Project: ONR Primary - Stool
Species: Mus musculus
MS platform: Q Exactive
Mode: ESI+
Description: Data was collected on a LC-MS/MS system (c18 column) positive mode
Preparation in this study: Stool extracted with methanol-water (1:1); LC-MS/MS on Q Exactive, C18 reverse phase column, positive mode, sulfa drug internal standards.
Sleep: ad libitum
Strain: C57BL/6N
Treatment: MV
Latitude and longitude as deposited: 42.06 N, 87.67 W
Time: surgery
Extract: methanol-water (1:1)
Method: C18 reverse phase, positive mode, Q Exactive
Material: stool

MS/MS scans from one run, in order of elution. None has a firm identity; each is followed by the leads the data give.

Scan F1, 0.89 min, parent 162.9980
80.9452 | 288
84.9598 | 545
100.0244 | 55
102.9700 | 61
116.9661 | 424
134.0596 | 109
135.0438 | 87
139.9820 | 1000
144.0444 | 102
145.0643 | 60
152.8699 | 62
Likely inorganic or metal-containing ion.

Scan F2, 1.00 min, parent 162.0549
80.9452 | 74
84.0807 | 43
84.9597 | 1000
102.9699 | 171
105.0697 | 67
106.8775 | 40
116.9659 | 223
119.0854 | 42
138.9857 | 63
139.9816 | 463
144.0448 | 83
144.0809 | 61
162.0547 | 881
Likely magnesium adduct ion: MgC3H12N3OS+.

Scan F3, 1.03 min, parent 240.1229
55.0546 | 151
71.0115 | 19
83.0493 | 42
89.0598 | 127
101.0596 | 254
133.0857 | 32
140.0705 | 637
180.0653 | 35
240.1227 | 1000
Composition C12H18NO4+; not identified further. This scan alone may not settle the call.

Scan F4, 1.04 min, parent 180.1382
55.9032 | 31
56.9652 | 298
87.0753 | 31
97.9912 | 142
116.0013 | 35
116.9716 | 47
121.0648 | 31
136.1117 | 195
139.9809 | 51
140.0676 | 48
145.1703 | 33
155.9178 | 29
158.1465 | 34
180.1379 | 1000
Tentative composition C11H18NO+. This scan alone may not settle the call.

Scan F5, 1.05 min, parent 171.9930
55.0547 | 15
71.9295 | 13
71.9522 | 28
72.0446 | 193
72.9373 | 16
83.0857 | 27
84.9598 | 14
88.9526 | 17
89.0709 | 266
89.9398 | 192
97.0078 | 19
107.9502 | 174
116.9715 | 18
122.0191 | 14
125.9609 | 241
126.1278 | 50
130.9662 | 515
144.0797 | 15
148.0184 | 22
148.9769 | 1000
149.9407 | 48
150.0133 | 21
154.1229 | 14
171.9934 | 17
Likely inorganic or metal-containing ion.

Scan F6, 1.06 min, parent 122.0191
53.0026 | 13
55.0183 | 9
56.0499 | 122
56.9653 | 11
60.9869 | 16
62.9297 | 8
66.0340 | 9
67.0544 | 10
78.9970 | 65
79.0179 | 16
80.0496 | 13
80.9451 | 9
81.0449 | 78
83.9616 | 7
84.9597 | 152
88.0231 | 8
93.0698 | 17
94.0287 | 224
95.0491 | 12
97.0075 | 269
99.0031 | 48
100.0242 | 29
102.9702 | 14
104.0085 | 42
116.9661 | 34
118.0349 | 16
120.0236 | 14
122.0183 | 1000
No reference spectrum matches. No confident formula. Neutral losses: H2O to 104.0085.

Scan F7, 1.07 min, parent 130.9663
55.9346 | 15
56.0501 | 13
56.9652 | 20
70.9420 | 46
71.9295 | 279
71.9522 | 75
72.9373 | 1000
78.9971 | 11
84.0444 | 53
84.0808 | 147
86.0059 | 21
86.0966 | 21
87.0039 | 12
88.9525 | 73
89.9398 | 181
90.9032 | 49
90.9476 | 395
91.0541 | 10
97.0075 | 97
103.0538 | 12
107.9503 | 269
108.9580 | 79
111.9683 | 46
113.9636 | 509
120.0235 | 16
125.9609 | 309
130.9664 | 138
Likely inorganic or metal-containing ion.

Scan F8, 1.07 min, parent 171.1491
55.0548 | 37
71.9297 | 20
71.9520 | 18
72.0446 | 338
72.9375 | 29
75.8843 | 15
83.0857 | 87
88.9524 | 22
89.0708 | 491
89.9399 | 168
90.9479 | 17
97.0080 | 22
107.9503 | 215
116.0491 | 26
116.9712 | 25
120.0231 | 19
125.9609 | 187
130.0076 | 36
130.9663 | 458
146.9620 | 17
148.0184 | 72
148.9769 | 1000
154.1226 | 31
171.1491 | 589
Assigned ions: 89.0708 C3H9N2O+, 72.0446 C3H6NO+. Tentative composition C9H19N2O+. Some main peaks are unassigned, so the spectrum may be mixed.

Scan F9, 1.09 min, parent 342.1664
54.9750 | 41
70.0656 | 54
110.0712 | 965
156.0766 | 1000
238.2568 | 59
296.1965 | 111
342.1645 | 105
Tentative composition C15H24N3O6+. This scan alone may not settle the call.

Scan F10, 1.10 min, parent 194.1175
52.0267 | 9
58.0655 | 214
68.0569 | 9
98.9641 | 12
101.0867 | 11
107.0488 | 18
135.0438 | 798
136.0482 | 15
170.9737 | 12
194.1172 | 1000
Likely formula C11H16NO2 ([M]+, ion C11H16NO2+).
Possible structures for C11H16NO2 [M]+ (probability): 0.50 (4-carboxyphenyl)methyl-trimethylazanium, C[N+](C)(C)Cc1ccc(C(=O)O)cc1; 0.06 (3-carboxyphenyl)methyl-trimethylazanium, C[N+](C)(C)Cc1cccc(C(=O)O)c1; 0.44 something else

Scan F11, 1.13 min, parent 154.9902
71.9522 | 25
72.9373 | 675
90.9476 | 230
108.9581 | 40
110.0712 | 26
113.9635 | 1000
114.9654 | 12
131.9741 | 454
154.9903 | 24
Likely inorganic or metal-containing ion.

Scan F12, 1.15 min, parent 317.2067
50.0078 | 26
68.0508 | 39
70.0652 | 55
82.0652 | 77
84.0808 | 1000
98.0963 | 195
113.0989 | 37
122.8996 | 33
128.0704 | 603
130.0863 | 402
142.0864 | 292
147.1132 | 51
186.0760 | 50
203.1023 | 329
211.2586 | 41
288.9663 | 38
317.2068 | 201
Likely formula C15H28N2O5 ([M+H]+, ion C15H29N2O5+).

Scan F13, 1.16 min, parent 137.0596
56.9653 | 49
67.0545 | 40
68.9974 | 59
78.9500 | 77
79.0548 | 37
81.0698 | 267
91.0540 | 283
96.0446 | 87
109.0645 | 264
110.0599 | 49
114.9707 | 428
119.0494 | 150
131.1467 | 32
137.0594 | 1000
Fragment formulas: 91.0540 C7H7+, 81.0698 C6H9+. Composition C8H9O2+; not identified further. Possibly formed in the source.

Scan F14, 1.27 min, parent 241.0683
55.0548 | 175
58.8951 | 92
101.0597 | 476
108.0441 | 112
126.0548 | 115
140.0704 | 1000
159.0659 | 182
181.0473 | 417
Tentative composition C9H14NaO6+. This scan alone may not settle the call.

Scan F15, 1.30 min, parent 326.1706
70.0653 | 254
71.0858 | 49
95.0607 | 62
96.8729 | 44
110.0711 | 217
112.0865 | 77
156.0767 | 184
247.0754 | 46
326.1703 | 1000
Main product ions: 156.0767 C6H10N3O2+, 112.0865 C5H10N3+, 110.0711 C5H8N3+, 70.0653 C4H8N+. Likely formula C15H23N3O5 ([M+H]+, ion C15H24N3O5+).
Possible structures for C15H23N3O5 [M+H]+ (probability): 0.18 O=C(O)CCCCCCCC(=O)NC(Cc1cnc[nH]1)C(=O)O (in silico); 0.82 something else

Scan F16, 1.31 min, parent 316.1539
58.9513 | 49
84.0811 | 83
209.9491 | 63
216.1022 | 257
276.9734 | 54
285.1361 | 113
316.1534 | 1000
Tentative composition C18H22NO4+.
Possible structures for C18H21NO4 [M+H]+ (probability): 0.11 CC(C)(C)OC(=O)NC(Cc1ccc2ccccc2c1)C(=O)O; 0.89 something else

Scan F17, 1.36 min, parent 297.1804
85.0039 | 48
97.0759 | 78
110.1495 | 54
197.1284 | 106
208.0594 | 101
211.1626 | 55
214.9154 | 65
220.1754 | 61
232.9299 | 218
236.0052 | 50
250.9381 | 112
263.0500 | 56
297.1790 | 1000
Tentative composition C15H25N2O4+. This scan alone may not settle the call.

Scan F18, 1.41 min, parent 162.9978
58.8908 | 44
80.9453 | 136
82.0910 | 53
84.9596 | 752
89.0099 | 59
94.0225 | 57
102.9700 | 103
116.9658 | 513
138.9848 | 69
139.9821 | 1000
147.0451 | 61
Likely inorganic or metal-containing ion.

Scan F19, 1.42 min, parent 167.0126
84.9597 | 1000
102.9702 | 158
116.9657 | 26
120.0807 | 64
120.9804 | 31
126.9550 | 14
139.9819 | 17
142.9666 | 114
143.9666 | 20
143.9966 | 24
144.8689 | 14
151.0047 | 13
Likely calcium adduct ion: CaC5H7N2O2+.
